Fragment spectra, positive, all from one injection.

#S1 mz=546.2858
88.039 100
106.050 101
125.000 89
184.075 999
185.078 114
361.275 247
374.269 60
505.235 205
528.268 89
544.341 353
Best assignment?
Likely the lipid LPS 20:4 (C26H44NO9P, [M+H]+). Estimated probability 0.87. Retention 225 s.
Peak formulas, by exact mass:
88.039 C3H6NO2+
106.050 C3H8NO3+
125.000 C2H6O4P+
184.075 C5H15NO4P+
361.275 C23H37O3+

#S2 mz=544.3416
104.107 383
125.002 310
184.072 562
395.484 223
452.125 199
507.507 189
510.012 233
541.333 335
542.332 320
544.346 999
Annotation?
Tentative composition C28H51NO7P+. Some main peaks are unassigned, so the spectrum may be mixed. Retention 236 s.

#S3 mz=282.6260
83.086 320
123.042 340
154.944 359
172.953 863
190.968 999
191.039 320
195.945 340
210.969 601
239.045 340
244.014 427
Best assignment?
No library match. Formula: undetermined. Retention 226 s.

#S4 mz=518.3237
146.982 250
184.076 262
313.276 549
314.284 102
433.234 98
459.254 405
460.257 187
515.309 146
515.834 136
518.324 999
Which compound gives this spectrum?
Tentatively the lipid LPC 16:0 (C24H50NO7P, [M+Na]+). Estimated probability 0.58. Retention 237 s.
Peak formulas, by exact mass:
146.982 C2H5NaO4P+
184.076 C12H10NO+
313.276 C19H37O3+
433.234 C19H39NaO7P+
459.254 C21H41NaO7P+
518.324 C24H50NNaO7P+ (precursor)

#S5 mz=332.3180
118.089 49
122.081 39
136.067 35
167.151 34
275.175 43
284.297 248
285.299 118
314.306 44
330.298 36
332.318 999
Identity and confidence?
Tentative composition C19H42NO3+. A better scan would help confirm this. Retention 226 s.

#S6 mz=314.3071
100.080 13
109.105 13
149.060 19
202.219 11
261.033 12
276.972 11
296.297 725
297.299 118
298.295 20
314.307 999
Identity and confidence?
Tentative composition C19H40NO2+. A better scan would help confirm this. Estimated probability 0.88. Retention 232 s.
Peak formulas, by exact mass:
296.297 C19H38NO+
314.307 C19H40NO2+ (precursor)
Structure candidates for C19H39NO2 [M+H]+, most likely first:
2-(methylamino)octadec-4-ene-1,3-diol, CCCCCCCCCCCCCC=CC(O)C(CO)NC 0.12
not listed 0.88

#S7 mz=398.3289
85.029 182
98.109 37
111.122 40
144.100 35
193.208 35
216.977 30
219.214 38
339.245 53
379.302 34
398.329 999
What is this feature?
Composition C23H44NO4+; not identified further. A better scan would help confirm this. Retention 232 s.

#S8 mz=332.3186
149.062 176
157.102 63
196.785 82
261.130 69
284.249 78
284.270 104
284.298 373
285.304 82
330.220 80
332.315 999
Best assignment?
Tentative composition C19H42NO3+. A better scan would help confirm this. Retention 227 s.

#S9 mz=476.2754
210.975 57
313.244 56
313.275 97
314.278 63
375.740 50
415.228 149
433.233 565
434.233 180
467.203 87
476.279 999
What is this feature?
Tentatively the lipid LPE 16:0 (C21H44NO7P, [M+Na]+). Estimated probability 0.51. Retention 240 s.
Peak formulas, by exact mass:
313.275 C19H37O3+
433.233 C19H39NaO7P+
434.233 C18H38NNaO7P+
476.279 C21H44NNaO7P+ (precursor)

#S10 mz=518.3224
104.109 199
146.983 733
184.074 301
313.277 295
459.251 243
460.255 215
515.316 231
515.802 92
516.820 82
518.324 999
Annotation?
Likely the lipid LPC 16:0 (C24H50NO7P, [M+Na]+). Estimated probability 0.81. Retention 235 s.
Peak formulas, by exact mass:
104.109 C5H14NO+
146.983 C2H5NaO4P+
313.277 C19H37O3+
459.251 C21H41NaO7P+
518.324 C24H50NNaO7P+ (precursor)

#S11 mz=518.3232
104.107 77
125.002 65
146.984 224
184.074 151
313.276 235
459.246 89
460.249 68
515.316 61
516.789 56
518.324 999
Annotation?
Likely the lipid LPC 16:0 (C24H50NO7P, [M+Na]+). Estimated probability 0.79. Retention 236 s.
Peak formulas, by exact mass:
104.107 C5H14NO+
125.002 C2H6O4P+
313.276 C19H37O3+
460.249 C20H40NNaO7P+
518.324 C24H50NNaO7P+ (precursor)

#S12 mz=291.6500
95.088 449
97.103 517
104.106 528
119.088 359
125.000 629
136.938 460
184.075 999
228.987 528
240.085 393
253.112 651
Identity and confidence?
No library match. Formula: undetermined. Retention 230 s.

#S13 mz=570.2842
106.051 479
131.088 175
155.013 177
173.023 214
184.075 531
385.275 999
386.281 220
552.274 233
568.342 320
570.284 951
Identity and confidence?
Likely the lipid LPS 22:6 (C28H44NO9P, [M+H]+). Estimated probability 0.87. Retention 226 s.
Peak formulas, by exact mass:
106.051 C3H8NO3+
173.023 C3H10O6P+
184.075 C5H15NO4P+
552.274 C28H43NO8P+
570.284 C28H45NO9P+ (precursor)

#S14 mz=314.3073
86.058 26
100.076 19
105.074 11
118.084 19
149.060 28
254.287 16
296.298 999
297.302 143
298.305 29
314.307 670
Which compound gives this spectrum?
Tentative composition C19H40NO2+. A better scan would help confirm this. Estimated probability 0.81. Retention 231 s.
Peak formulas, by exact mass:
296.298 C19H38NO+
314.307 C19H40NO2+ (precursor)

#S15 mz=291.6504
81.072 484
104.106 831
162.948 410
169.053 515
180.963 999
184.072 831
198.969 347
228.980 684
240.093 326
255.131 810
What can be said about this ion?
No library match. Formula: undetermined. Retention 229 s.

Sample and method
Source: Mus musculus
Mass spectrometer: Bruker impact HD (Q-TOF)
Preparation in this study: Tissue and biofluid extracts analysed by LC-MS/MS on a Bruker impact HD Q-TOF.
Material: fetal brain
Time: embryonic day 17.5
Treatment: saline (vehicle control)
Study: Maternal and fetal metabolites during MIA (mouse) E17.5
